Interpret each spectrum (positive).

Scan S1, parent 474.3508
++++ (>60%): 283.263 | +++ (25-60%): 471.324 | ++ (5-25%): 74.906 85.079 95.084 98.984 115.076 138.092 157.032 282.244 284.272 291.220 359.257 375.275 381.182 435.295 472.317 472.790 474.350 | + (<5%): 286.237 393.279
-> Best ion formula, uncertain: C26H49O7+. What was isolated is the M+1 isotope of that ion. tR 7.5 min.

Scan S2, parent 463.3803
++++ (>60%): 427.359 [C29H47O2+ (loss of 2 H2O)] | +++ (25-60%): 165.093 [C10H13O2+] 428.363 | ++ (5-25%): 85.100 93.075 102.067 107.069 121.098 131.947 137.094 147.084 149.064 151.062 163.115 166.097 173.095 177.091 [C11H13O2+] 178.104 191.106 201.128 [C14H17O+] 217.015 219.135 231.134 233.178 283.267 289.074 399.368 447.783
-> Ion formula C29H51O4+; adduct and structure open. This scan alone may not settle the call. tR 7.5 min.

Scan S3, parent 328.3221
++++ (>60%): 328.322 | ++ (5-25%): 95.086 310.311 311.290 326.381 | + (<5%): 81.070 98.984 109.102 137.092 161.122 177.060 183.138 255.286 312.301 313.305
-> [M+H]+ of C20H41NO2; a weak lead is NAE 18:0, CCCCCCCCCCCCCCCCCC(=O)NCCO or something close to it. tR 7.4 min.

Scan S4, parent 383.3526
++++ (>60%): 109.101 [C8H13+] | +++ (25-60%): 127.114 338.345 | ++ (5-25%): 98.099 239.237 [C16H31O+] 365.343 [C24H45O2+ (loss of H2O)] 381.328 | + (<5%): 79.055 83.088 85.101 [C6H13+] 99.120 110.103 123.115 125.133 [C9H17+] 135.121 145.120 180.099 197.119 220.080 241.251 245.223 258.246 266.257 303.311 323.316 338.298 360.886 381.196
-> Ion C24H47O3+, likely [M+H]+ of C24H46O3; structure open. tR 7.8 min.

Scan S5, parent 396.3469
++++ (>60%): 132.102 [C6H14NO2+] | +++ (25-60%): 86.098 [C5H12N+] | ++ (5-25%): 122.105 133.113 151.147 193.154 199.111 199.150 242.084 352.361 394.220 | + (<5%): 109.105 284.300 377.339 378.314 378.341 396.345 [C24H46NO3+ precursor]
-> Ion formula C24H46NO3+; adduct and structure open. This scan alone may not settle the call. tR 7.6 min.

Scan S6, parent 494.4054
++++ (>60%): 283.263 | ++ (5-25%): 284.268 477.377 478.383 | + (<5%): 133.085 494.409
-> Ion formula C26H56NO7+; adduct and structure open. Some main peaks are unassigned, so the spectrum may be mixed. tR 7.6 min.

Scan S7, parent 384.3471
++++ (>60%): 338.343 [C22H44NO+ (loss of CH2O2)] | ++ (5-25%): 100.077 111.080 121.102 [C9H13+] 135.117 [C10H15+] 212.203 303.304 321.316 [C22H41O+ (loss of CH5NO2)] 322.320 339.346 | + (<5%): 83.085 149.129 164.001 258.067 303.047 382.300 382.327 384.352 [C23H46NO3+ precursor]
-> Ion C23H46NO3+, likely [M+H]+ of C23H45NO3; structure open. tR 7.7 min.

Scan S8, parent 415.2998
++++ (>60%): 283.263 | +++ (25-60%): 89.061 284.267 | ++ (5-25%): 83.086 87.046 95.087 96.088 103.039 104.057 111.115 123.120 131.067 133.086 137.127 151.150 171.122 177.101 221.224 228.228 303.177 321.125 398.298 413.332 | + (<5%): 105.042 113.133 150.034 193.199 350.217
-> Low-mass fragments fit 103.039 C4H7O3+, 89.061 C4H9O2+, 83.086 C6H11+. Commonly read as 89.061 (polyethylene glycol unit), though other structures fit. No formula scored well. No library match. tR 7.4 min.

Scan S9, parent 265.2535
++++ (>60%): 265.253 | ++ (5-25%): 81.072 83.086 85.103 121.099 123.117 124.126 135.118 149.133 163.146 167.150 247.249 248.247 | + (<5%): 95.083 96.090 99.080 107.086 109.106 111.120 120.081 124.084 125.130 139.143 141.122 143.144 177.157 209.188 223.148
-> Low-mass fragments fit 149.133 C11H17+, 143.144 C9H19O+, 123.117 C9H15+, 107.086 C8H11+, 83.086 C6H11+. No formula scored well. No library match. tR 7.7 min.

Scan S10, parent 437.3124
++++ (>60%): 283.265 [C18H35O2+] | ++ (5-25%): 87.044 [C4H7O2+] 89.060 [C4H9O2+] 98.983 109.102 [C8H13+] 116.996 133.083 177.114 [C8H17O4+] 221.140 [C10H21O5+] 239.240 284.270 334.365 | + (<5%): 81.073 85.099 94.064 102.068 110.102 141.159 149.093 164.102 199.111 236.242 239.148 309.188 353.198 417.328 420.307 435.234
-> Best ion formula, uncertain: C22H45O8+. This scan alone may not settle the call. tR 7.4 min.

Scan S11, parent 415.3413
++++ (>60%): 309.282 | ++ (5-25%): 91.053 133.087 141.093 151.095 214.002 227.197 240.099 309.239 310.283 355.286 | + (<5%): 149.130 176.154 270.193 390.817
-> Ion formula C24H47O5+; adduct and structure open. This scan alone may not settle the call. Some main peaks are unassigned, so the spectrum may be mixed. tR 7.7 min.

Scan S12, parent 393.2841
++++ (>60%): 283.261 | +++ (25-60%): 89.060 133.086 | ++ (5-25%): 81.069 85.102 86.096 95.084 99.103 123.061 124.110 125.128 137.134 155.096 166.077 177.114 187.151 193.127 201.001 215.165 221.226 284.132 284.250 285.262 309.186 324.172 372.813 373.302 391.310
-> Low-mass fragments fit 133.086 C6H13O3+, 89.060 C4H9O2+, 85.102 C6H13+. Commonly read as 133.086 (polyethylene glycol unit), 89.060 (polyethylene glycol unit), though other structures fit. No formula scored well. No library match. tR 7.4 min.

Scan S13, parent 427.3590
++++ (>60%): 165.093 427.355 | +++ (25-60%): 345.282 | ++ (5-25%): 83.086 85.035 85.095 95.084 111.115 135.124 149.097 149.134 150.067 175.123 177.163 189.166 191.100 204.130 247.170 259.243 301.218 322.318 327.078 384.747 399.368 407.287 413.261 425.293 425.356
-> Low-mass fragments fit 149.097 C10H13O+, 83.086 C6H11+. No formula scored well. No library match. tR 7.5 min.

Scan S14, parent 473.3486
++++ (>60%): 283.264 [C18H35O2+] | ++ (5-25%): 95.084 171.014 186.055 265.212 284.272 289.164 292.249 295.263 322.712 417.293 439.153 457.279 470.271 470.314 471.347 471.765
-> Best ion formula, uncertain: C26H49O7+. Another ion of the same compound would help confirm this. tR 7.5 min.

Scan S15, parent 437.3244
++++ (>60%): 437.324 [C24H46NaO5+ precursor] | ++ (5-25%): 98.984 | + (<5%): 89.060 95.087 102.071 117.091 [C6H13O2+] 128.060 137.132 [C10H17+] 140.146 155.011 160.116 172.114 180.095 181.081 253.175 283.265 [C18H35O2+] 309.283 310.286 331.297 355.196 375.408 394.291 401.784 417.337 423.285 429.831 435.310
-> Best ion formula, uncertain: C24H46NaO5+. Another ion of the same compound would help confirm this. tR 7.7 min.

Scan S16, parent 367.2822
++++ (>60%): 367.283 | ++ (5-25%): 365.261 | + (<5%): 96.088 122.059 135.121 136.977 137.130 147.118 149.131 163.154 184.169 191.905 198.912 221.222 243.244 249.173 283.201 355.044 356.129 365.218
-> Best ion formula, uncertain: C20H40NaO4+. This scan alone may not settle the call. tR 7.6 min.

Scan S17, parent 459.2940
++++ (>60%): 283.264 [C18H35O2+] 459.295 [C24H43O8+ precursor] | ++ (5-25%): 89.060 [C4H9O2+] 133.087 [C6H13O3+] 177.113 [C8H17O4+] 178.117 239.242 284.267 340.210 456.443 | + (<5%): 102.068 131.070 [C6H11O3+] 188.113 218.095 221.140 [C10H21O5+] 397.236 400.261 421.293
-> Best ion formula, uncertain: C24H43O8+. This scan alone may not settle the call. tR 7.4 min.

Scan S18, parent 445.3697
++++ (>60%): 283.265 [C18H35O2+] | ++ (5-25%): 128.066 191.182 211.125 219.138 [C14H19O2+] 257.191 [C18H25O+] 284.265 286.197 311.190 336.318 427.359 [C29H47O2+ (loss of H2O)] 443.294 | + (<5%): 217.119
-> Ion formula C29H49O3+; adduct and structure open. This scan alone may not settle the call. tR 7.5 min.

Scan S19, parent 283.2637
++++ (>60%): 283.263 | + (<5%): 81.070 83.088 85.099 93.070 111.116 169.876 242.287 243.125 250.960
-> Best ion formula, uncertain: C18H35O2+. tR 7.5 min.

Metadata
Sample origin: Homo sapiens
Mass spectrometer: maXis impact HD
Extract: 90% ethanol-water
Material: stool (fecal swab)
Method: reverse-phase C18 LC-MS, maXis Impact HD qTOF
Dataset: American Gut Phase 1 - Metabolomics
Repository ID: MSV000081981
